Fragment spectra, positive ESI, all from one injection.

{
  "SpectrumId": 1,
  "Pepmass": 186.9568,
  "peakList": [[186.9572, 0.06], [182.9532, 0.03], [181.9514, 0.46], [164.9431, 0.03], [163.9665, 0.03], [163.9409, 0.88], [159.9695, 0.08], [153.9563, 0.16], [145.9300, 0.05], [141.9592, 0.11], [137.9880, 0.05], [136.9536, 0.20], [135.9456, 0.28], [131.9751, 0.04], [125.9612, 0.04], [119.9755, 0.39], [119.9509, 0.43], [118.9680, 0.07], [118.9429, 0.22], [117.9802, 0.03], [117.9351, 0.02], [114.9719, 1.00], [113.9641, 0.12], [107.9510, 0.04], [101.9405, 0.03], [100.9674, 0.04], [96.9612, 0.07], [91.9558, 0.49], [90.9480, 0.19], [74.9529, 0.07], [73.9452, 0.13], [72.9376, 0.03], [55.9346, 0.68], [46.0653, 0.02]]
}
Reads as inorganic or metal-containing ion. Retention time: 0.6 min. Collision energy 30.

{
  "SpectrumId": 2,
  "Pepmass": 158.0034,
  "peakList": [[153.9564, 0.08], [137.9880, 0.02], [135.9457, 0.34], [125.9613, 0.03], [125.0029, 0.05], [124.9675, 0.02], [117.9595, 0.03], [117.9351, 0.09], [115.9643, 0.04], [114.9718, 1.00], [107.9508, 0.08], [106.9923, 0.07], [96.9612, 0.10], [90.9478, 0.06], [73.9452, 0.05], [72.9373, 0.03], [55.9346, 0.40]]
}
Reads as inorganic or metal-containing ion. Retention time: 0.6 min. Collision energy 30.

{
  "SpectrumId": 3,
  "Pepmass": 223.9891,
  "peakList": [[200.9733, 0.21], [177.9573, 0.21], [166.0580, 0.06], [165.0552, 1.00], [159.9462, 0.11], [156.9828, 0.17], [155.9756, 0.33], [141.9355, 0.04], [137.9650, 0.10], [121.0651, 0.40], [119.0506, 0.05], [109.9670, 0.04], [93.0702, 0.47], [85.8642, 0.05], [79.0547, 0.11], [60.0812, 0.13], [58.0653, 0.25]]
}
Reads as inorganic or metal-containing ion. This scan alone may not settle the call. The spectrum may be mixed. Retention time: 0.6 min. Collision energy 30.

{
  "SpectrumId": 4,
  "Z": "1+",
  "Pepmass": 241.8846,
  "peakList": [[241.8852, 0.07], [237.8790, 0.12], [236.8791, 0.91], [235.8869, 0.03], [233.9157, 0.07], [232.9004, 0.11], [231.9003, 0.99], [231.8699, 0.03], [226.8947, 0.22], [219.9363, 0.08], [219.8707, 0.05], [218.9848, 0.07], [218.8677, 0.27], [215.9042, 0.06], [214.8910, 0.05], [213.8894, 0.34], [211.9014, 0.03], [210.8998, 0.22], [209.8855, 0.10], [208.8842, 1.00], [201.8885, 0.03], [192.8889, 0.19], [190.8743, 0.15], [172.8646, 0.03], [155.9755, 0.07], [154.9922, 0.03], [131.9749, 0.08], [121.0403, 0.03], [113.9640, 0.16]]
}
Reads as inorganic or metal-containing ion. Retention time: 0.6 min. Collision energy 30.

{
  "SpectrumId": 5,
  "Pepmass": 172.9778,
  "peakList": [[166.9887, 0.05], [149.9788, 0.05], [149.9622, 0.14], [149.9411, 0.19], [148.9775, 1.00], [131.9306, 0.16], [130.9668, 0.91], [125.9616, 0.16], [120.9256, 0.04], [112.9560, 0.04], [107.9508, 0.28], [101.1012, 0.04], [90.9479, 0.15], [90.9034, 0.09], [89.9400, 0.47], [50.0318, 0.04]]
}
Reads as inorganic or metal-containing ion. Retention time: 0.6 min. Collision energy 30.

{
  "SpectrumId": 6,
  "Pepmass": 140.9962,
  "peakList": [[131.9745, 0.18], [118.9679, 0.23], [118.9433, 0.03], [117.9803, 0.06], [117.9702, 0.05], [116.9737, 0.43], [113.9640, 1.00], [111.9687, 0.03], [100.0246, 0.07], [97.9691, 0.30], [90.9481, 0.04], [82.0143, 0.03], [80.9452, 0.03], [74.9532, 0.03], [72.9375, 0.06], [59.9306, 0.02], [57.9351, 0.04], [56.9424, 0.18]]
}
Reads as inorganic or metal-containing ion. The spectrum may be mixed. Retention time: 0.6 min. Collision energy 30.

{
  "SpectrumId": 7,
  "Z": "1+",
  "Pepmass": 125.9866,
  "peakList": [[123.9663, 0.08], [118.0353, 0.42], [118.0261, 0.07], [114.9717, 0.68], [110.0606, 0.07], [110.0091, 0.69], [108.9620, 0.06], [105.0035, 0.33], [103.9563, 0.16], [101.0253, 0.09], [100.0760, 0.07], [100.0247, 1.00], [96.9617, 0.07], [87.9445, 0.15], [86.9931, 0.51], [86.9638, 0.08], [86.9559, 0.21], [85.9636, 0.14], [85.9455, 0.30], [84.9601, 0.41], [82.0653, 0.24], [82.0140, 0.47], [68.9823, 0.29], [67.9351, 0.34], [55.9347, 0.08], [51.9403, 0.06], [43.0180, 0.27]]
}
Likely magnesium adduct ion: MgC3H4NOS+. Retention time: 0.6 min. Collision energy 30.

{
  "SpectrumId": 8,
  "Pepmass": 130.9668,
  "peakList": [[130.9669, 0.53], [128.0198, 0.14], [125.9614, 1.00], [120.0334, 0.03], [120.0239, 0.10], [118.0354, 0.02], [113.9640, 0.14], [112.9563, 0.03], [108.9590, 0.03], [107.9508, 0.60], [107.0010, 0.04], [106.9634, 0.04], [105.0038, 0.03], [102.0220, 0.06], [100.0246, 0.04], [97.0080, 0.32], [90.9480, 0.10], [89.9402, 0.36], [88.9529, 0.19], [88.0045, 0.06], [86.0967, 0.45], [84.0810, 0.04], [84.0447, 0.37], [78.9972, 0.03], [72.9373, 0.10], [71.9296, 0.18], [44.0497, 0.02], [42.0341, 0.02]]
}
Likely iron adduct ion: FeC2H5NO2+. Retention time: 0.6 min. Collision energy 30.

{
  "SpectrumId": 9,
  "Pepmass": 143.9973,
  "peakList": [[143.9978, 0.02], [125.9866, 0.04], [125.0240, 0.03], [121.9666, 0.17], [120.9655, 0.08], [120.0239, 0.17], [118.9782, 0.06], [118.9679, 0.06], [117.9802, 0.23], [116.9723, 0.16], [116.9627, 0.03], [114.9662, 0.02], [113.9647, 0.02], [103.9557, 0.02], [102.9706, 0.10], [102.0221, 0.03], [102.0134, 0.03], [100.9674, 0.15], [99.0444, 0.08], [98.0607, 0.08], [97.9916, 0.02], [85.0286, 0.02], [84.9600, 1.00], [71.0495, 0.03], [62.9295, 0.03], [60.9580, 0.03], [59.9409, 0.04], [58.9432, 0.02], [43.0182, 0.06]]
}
Reads as inorganic or metal-containing ion. Retention time: 0.6 min. Collision energy 30.

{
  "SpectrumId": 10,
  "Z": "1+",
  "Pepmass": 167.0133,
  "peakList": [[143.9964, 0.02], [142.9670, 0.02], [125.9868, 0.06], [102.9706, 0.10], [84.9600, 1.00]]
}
Reads as inorganic or metal-containing ion. Retention time: 0.6 min. Collision energy 30.

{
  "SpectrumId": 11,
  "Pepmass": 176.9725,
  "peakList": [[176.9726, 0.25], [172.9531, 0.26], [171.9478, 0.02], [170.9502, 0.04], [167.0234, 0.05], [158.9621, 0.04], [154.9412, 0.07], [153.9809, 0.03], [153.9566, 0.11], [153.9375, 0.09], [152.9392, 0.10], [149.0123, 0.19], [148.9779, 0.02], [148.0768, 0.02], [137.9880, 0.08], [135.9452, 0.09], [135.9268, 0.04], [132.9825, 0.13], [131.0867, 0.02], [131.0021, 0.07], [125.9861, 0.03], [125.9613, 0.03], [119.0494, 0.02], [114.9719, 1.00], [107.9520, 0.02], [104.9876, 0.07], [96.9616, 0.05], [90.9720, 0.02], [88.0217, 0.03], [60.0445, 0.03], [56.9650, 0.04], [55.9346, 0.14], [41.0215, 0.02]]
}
Reads as inorganic or metal-containing ion. Retention time: 0.6 min. Collision energy 30.

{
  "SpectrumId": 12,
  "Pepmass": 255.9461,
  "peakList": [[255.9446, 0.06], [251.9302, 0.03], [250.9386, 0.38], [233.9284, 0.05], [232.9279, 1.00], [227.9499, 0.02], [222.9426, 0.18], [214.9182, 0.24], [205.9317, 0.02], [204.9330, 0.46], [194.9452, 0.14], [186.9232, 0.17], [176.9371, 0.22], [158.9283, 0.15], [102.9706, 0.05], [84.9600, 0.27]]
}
Reads as inorganic or metal-containing ion. Retention time: 0.7 min. Collision energy 30.

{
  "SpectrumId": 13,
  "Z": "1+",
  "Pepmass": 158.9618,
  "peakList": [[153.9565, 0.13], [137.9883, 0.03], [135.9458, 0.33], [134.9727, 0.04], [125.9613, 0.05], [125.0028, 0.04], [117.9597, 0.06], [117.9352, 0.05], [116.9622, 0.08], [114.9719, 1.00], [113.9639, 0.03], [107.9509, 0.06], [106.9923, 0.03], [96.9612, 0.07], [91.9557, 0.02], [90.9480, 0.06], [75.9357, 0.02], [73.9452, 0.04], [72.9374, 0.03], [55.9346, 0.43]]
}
Reads as inorganic or metal-containing ion. Retention time: 0.7 min. Collision energy 30.

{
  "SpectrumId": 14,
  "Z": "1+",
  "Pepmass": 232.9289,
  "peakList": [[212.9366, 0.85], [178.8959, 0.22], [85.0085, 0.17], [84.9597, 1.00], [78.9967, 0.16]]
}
Reads as inorganic or metal-containing ion. Retention time: 0.7 min. Collision energy 30.

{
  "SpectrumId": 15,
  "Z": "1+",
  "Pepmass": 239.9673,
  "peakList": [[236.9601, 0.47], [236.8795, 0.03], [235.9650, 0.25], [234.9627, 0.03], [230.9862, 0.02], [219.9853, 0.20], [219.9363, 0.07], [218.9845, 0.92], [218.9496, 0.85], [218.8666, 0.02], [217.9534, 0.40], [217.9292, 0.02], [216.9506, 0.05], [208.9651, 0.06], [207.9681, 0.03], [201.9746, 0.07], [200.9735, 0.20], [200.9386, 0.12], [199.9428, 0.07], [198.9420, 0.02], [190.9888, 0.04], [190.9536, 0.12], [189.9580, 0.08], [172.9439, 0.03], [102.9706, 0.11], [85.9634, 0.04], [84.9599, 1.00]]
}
Reads as inorganic or metal-containing ion. Retention time: 0.7 min. Collision energy 30.

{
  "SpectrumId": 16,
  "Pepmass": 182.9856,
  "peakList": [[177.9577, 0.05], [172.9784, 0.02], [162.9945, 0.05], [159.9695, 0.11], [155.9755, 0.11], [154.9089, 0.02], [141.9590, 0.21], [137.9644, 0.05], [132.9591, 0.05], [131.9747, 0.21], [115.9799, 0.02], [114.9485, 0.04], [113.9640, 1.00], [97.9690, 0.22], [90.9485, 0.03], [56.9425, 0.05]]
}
Reads as inorganic or metal-containing ion. Retention time: 0.7 min. Collision energy 30.

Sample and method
Source: Chryseobacterium timonianum
Acquired on: Thermo Orbitrap Exploris 120
Sample metadata: method: positive ion mode; strain: isolate C5; material: sterilized milk culture; group: psychrophile; treatment: psychrophilic isolate inoculated, 6.5 C for 10 days; chromatography: Reversed phase; ACQUITY UPLC HSS T3 (150 x 2.1mm,1.8um)
Data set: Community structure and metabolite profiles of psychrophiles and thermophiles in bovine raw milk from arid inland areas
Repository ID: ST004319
